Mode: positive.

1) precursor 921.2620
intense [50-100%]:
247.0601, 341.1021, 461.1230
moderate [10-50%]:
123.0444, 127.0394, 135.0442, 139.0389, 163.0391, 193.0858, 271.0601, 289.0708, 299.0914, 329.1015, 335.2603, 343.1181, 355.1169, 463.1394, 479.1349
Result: Tentative composition C49H45O18+. Elutes at 383 s.
Assigned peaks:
  123.0444 C7H7O2+
  127.0394 C6H7O3+
  135.0442 C8H7O2+
  139.0389 C7H7O3+
  163.0391 C9H7O3+
  193.0858 C11H13O3+
  247.0601 C13H11O5+
  271.0601 C15H11O5+
  289.0708 C15H13O6+
  299.0914 C17H15O5+
  329.1015 C18H17O6+
  341.1021 C19H17O6+
  343.1181 C19H19O6+
  355.1169 C20H19O6+
  461.1230 C26H21O8+
  463.1394 C26H23O8+
  479.1349 C26H23O9+

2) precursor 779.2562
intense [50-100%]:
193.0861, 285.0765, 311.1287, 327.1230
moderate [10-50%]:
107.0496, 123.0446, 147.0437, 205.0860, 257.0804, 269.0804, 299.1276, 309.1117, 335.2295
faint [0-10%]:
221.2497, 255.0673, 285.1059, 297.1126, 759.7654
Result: Low-mass fragments fit 123.0446 C7H7O2+, 107.0496 C7H7O+. No formula scored well. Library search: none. Elutes at 379 s.

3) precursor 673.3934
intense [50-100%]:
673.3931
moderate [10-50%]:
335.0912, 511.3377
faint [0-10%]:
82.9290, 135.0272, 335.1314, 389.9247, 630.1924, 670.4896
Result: Tentative composition C38H57O10+. A better scan would help confirm this. Elutes at 355 s.

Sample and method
Species: Quercus muehlenbergii
MS platform: Orbitrap Fusion
Sample: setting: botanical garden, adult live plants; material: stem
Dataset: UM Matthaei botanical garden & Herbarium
